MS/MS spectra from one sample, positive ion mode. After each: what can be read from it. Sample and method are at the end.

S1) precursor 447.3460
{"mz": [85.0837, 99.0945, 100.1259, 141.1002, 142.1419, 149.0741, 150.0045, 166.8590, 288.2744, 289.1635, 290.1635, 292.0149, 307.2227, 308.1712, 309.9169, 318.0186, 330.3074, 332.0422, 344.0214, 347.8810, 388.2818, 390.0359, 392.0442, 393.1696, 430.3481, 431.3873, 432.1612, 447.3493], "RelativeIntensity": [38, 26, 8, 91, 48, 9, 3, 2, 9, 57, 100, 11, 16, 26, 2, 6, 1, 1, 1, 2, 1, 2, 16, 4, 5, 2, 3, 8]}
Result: Ion formula probably C28H47O4+. This scan alone may not settle the call. Some main peaks are unassigned, so the spectrum may be mixed. RT = 30.5 min

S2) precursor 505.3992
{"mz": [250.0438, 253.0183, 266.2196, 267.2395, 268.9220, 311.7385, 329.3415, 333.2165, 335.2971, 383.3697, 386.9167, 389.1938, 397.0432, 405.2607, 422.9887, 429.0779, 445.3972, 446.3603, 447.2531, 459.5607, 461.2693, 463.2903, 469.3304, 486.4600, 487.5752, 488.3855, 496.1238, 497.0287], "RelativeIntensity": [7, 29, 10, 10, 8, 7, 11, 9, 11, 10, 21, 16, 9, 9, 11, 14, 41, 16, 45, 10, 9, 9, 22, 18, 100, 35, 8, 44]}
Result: Ion formula probably C30H53N2O4+. This scan alone may not settle the call. RT = 30.5 min

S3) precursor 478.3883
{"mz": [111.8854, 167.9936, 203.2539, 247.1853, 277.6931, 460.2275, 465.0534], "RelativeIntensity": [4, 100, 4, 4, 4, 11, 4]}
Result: Ion formula probably C29H52NO4+. This scan alone may not settle the call. Some main peaks are unassigned, so the spectrum may be mixed. RT = 30.5 min

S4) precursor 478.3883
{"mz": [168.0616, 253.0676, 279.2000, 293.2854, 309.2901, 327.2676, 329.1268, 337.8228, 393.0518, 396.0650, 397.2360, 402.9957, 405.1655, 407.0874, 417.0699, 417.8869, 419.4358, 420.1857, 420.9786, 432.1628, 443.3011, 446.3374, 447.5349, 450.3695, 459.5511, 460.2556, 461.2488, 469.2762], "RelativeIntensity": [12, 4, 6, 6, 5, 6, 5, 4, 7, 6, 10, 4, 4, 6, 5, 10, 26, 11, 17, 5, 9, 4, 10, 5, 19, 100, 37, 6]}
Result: Ion formula probably C29H52NO4+. This scan alone may not settle the call. Some main peaks are unassigned, so the spectrum may be mixed. RT = 30.5 min

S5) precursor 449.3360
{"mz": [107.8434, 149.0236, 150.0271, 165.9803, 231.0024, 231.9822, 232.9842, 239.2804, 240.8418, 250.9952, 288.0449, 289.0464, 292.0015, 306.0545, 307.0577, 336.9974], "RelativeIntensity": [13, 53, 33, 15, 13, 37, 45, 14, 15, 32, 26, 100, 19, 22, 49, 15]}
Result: Ion formula probably C26H45N2O4+. This scan alone may not settle the call. RT = 30.6 min

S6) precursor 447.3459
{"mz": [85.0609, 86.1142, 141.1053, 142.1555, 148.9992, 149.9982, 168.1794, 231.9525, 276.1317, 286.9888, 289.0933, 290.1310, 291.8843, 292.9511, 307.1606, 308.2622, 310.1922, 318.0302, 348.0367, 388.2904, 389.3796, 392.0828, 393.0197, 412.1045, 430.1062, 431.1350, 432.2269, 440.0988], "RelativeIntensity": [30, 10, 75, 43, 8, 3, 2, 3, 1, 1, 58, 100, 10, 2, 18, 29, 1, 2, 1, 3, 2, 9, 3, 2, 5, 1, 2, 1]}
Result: Ion formula probably C28H47O4+. Some main peaks are unassigned, so the spectrum may be mixed. RT = 30.6 min

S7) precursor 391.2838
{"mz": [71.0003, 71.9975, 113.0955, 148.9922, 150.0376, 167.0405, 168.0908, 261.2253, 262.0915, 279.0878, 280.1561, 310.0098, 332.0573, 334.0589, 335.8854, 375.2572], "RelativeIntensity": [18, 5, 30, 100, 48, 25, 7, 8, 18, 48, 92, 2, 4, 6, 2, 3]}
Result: Ion formula probably C24H39O4+. This scan alone may not settle the call. Some main peaks are unassigned, so the spectrum may be mixed. RT = 30.7 min

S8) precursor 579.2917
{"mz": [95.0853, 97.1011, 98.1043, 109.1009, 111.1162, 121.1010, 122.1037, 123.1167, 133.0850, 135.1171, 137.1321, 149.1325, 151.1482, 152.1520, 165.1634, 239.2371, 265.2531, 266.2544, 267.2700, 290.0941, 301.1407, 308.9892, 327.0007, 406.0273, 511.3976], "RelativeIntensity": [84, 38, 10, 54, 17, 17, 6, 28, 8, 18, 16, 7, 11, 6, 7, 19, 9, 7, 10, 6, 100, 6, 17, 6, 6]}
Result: Ion formula probably C32H44NaO8+. Another ion of the same compound would help confirm this. RT = 30.7 min.
Peaks:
- 95.0853 = C7H11+
- 97.1011 = C7H13+
- 109.1009 = C8H13+
- 111.1162 = C8H15+
- 121.1010 = C9H13+
- 123.1167 = C9H15+
- 135.1171 = C10H15+
- 137.1321 = C10H17+
- 149.1325 = C11H17+
- 151.1482 = C11H19+
- 165.1634 = C12H21+
- 239.2371 = C16H31O+
- 265.2531 = C18H33O+
- 301.1407 = C16H22NaO4+

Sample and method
Acquired on: LTQ Velos ETD
Method: LC-MS/MS lipidomics, positive mode
Run type: pooled QC
Dataset: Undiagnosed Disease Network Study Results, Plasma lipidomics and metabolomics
